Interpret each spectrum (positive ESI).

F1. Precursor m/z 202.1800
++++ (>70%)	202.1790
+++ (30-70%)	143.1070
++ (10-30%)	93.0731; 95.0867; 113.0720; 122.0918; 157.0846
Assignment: Best ion formula, uncertain: C11H24NO2+. Elutes at 2.7 min.

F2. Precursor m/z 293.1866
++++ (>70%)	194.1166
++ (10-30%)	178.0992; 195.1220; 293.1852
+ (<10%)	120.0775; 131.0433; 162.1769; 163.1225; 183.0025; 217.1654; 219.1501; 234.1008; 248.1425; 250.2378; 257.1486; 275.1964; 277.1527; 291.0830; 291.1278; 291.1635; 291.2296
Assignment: C16H25N2O3+; most likely C16H24N2O3 as [M+H]+. No structure assigned. A better scan would help confirm this. Elutes at 3.2 min.
Assigned peaks: 163.1225 C10H15N2+; 194.1166 C11H16NO2+ (loss of C5H9NO); 219.1501 C13H19N2O+ (loss of C3H6O2); 277.1527 C15H21N2O3+ (loss of CH4); 293.1852 C16H25N2O3+ precursor

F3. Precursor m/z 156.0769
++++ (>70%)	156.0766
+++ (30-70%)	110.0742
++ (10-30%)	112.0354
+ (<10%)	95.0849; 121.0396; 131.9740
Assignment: Best ion formula, uncertain: C6H10N3O2+. Elutes at 4.4 min.

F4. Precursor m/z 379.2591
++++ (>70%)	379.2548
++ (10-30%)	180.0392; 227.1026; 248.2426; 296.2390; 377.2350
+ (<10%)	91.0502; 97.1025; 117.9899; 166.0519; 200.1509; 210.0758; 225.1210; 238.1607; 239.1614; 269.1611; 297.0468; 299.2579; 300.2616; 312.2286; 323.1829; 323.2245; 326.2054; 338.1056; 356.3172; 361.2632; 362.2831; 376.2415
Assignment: Best ion formula, uncertain: C19H36N2NaO4+. Another ion of the same compound would help confirm this. Elutes at 5.6 min.

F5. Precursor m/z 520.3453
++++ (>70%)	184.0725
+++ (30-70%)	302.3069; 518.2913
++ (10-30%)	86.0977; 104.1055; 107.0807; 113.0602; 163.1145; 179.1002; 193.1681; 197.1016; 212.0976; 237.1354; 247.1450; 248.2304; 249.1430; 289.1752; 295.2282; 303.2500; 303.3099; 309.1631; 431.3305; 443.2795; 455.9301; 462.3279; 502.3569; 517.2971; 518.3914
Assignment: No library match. Formula: undetermined. Low-mass fragments fit 113.0602 C6H9O2+, 107.0807 C3H11N2O2+, 104.1055 C5H14NO+. Elutes at 5.7 min.

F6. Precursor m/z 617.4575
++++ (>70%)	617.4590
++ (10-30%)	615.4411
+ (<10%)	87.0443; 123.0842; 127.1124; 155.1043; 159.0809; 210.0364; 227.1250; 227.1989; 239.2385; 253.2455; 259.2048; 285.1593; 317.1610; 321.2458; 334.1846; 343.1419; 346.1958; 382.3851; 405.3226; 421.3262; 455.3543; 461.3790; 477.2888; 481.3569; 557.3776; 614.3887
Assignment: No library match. Formula: undetermined. Low-mass fragments fit 127.1124 C8H15O+, 87.0443 C4H7O2+. Elutes at 8.0 min.

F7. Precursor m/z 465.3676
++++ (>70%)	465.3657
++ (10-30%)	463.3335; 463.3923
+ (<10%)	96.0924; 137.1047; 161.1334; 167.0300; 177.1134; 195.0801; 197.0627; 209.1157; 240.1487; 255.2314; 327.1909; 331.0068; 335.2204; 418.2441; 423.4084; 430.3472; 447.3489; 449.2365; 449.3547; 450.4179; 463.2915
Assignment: Best ion formula, uncertain: C30H50NaO2+. Another ion of the same compound would help confirm this. Elutes at 8.0 min.

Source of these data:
Sample origin: Homo sapiens
MS platform: maXis
Preparation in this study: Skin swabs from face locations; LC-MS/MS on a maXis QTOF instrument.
Sample metadata: time: day 14, 4 hours after use; treatment: Colgate facial cleanser; material: facial skin swab
Study: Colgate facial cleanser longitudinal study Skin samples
